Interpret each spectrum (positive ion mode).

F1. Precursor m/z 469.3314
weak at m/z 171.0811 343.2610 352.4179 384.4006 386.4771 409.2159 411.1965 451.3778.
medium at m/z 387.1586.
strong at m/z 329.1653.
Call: Ion formula probably C28H46NaO4+. This scan alone may not settle the call. Some main peaks are unassigned, so the spectrum may be mixed. tR 1889 s.

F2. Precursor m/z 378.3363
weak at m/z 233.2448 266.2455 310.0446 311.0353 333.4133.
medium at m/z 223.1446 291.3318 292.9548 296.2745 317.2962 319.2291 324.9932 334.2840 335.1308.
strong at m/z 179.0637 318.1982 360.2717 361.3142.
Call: The ion is C22H45NNaO2+. This ion alone may not settle the call. Some main peaks are unassigned, so the spectrum may be mixed. tR 1891 s.

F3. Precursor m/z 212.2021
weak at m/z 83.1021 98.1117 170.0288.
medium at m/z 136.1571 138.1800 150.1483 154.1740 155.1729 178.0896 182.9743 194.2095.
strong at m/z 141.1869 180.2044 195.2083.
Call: Ion formula probably C13H26NO+. Some main peaks are unassigned, so the spectrum may be mixed. tR 1891 s.

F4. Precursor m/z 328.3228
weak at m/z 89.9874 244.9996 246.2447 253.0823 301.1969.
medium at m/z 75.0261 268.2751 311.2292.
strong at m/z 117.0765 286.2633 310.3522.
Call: The ion is C20H42NO2+. This scan alone may not settle the call. Some main peaks are unassigned, so the spectrum may be mixed. tR 1892 s.

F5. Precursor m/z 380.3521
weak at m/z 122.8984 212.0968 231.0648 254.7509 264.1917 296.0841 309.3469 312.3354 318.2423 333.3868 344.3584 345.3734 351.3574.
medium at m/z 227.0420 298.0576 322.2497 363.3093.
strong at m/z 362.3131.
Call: Ion formula probably C22H47NNaO2+. This ion alone may not settle the call. tR 1896 s.

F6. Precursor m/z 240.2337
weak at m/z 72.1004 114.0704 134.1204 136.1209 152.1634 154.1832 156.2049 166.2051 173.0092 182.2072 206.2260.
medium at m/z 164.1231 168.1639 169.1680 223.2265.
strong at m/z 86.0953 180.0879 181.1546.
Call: Ion formula probably C15H30NO+. This scan alone may not settle the call. Some main peaks are unassigned, so the spectrum may be mixed. tR 1897 s.

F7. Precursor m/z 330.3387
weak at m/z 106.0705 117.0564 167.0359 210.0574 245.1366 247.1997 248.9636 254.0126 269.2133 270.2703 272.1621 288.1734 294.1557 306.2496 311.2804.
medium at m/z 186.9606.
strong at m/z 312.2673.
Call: Ion formula probably C20H44NO2+. Some main peaks are unassigned, so the spectrum may be mixed. tR 1898 s.

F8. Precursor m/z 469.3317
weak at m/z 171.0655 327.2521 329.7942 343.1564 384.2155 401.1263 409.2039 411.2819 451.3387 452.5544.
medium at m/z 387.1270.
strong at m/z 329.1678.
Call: Ion formula probably C28H46NaO4+. This scan alone may not settle the call. Some main peaks are unassigned, so the spectrum may be mixed. tR 1898 s.

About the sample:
Source: Homo sapiens
MS platform: LTQ Orbitrap Velos
Treatment: viral protein orf7a plasmid
Time: 48 h
Strain: HEK293T
Material: cells
Study: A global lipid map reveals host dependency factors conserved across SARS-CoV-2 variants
